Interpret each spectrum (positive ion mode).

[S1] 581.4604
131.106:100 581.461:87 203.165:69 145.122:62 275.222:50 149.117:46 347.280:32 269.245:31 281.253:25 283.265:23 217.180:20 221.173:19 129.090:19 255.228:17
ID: Ion C31H65O9+, likely [M+H]+ of C31H64O9; structure open. (p = 0.76). It comes off at 7.0 min.
Annotated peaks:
581.461: precursor
347.280: C19H39O5+
283.265: C18H35O2+
275.222: C15H31O4+
269.245: C17H33O2+
221.173: C11H25O4+
217.180: C12H25O3+
203.165: C11H23O3+
149.117: C7H17O3+
145.122: C8H17O2+
131.106: C7H15O2+
129.090: C7H13O2+
Ranked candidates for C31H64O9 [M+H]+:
OCCCCOCCCCOCCCCOCCCCOCCCCOCCCCOCCCCOCCCO (in silico): 15%
other: 85%

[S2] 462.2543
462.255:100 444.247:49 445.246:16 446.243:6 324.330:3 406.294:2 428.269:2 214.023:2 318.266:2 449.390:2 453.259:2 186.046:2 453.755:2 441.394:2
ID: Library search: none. No formula scored well. Neutral losses: H2O to 444.247. It comes off at 7.0 min.

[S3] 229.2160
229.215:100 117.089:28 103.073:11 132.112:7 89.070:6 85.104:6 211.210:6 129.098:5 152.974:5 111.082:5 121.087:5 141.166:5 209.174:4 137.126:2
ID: Tentative composition C14H29O2+. It comes off at 7.0 min.

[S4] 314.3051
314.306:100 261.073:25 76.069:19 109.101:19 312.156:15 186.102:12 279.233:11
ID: Tentative composition C19H40NO2+. A better scan would help confirm this. It comes off at 7.0 min.

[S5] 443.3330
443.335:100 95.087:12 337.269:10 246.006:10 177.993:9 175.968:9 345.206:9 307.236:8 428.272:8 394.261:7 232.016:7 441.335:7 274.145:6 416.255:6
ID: Ion formula C23H48NaO6+; adduct and structure open. Another ion of the same compound would help confirm this. It comes off at 7.0 min.

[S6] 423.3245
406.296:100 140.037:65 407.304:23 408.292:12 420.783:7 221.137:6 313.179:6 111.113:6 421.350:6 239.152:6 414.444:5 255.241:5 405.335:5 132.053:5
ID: Tentative composition C21H47N2O4S+. Another ion of the same compound would help confirm this. (p = 0.59). It comes off at 7.0 min.
Annotated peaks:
406.296: C21H44NO4S+
255.241: C15H31N2O+
140.037: C3H10NO3S+

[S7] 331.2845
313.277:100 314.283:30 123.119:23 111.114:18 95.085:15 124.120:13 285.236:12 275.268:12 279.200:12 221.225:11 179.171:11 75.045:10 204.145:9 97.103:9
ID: A weak lead: MG 16:0, C19H38O4, [M+H]+. It comes off at 7.1 min.

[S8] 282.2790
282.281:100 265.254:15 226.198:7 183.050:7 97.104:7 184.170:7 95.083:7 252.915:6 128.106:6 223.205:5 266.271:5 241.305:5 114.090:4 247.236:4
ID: Ion C18H36NO+, likely [M+H]+ of C18H35NO; structure open. It comes off at 7.3 min.

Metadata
Species: Homo sapiens
Instrument: maXis
Sample: material: facial skin swab; method: C18 reverse phase, ESI positive, maXis; clinical group: healthy; extract: ethanol-water 1:1
Study: Shiseido skin samples
Repository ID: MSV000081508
